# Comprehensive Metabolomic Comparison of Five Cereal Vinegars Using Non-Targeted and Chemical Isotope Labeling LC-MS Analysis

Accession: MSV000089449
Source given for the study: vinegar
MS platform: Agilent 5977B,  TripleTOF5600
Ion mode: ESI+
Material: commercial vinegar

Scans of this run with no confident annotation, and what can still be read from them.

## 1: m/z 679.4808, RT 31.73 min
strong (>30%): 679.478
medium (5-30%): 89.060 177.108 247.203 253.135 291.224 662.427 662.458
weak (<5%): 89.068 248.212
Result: Ion formula probably C35H68NO11+. What was isolated is the M+1 isotope of that ion.

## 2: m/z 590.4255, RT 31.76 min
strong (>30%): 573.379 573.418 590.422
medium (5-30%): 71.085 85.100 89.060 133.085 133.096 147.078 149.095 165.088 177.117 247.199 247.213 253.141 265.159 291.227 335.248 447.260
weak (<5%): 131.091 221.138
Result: By mass alone: 89.060 C4H9O2+, 71.085 C5H11+. Formula: undetermined. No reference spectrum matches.

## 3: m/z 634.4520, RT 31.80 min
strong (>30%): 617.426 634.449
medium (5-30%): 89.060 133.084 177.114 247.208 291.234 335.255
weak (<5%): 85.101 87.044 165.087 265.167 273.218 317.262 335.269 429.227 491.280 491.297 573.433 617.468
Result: Neutral losses: NH3 to 617.426. By mass alone: 89.060 C4H9O2+. Formula: undetermined. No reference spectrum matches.

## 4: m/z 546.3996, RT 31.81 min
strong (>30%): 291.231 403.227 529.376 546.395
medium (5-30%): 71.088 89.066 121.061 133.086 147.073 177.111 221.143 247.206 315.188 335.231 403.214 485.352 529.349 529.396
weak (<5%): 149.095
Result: [M+NH4]+ of C29H52O8; a weak lead is CCCCCCCCCc1ccc(OCCOCCOCCOCCOCCOCCOCCO)cc1 or something close to it. A better scan would help confirm this. (p = 0.51).
Peak formulas, by exact mass: 247.206 C17H27O+ | 291.231 C19H31O2+ | 529.376 C29H53O8+ (NH3 lost) | 546.395 C29H56NO8+ precursor
Chance of each structure for C29H52O8 [M+NH4]+: CCCCCCCCCc1ccc(OCCOCCOCCOCCOCCOCCOCCO)cc1 0.31 | CCCCCCC(C)(C)c1ccc(OCCOCCOCCOCCOCCOCCOCCO)cc1 0.14 | CCC(C)CCC(CC)c1ccc(OCCOCCOCCOCCOCCOCCOCCO)cc1 0.03 | not listed 0.52

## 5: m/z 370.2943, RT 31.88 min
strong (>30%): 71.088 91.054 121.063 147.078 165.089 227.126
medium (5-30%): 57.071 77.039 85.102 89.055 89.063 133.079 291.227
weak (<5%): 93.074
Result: Ion formula C21H40NO4+; adduct and structure open. A better scan would help confirm this.

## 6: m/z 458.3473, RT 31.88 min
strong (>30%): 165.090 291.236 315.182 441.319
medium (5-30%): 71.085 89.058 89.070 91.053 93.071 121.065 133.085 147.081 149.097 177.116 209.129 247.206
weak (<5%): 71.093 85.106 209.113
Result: Ion formula probably C25H48NO6+. The call may need more than this one scan.

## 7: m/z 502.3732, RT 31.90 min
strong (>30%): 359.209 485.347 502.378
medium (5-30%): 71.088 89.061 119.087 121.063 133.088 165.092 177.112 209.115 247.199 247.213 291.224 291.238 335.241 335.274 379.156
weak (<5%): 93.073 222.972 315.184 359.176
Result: [M+NH4]+ of C27H48O7; a weak lead is CCCCCCC(C)(C)c1ccc(OCCOCCOCCOCCOCCOCCO)cc1 or something close to it. A better scan would help confirm this. (p = 0.51).
Peak formulas, by exact mass: 119.087 C9H11+ | 165.092 C10H13O2+ | 359.209 C18H31O7+ | 485.347 C27H49O7+ (NH3 lost) | 502.378 C27H52NO7+ precursor
Chance of each structure for C27H48O7 [M+NH4]+: CCCCCCC(C)(C)c1ccc(OCCOCCOCCOCCOCCOCCO)cc1 0.21 | CCCCCCCCCc1ccc(OCCOCCOCCOCCOCCOCCO)cc1 0.17 | not listed 0.62

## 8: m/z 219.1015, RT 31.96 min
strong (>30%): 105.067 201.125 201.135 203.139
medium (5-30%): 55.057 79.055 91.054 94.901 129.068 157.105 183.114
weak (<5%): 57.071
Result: Ion formula probably C13H15O3+. The call may need more than this one scan.
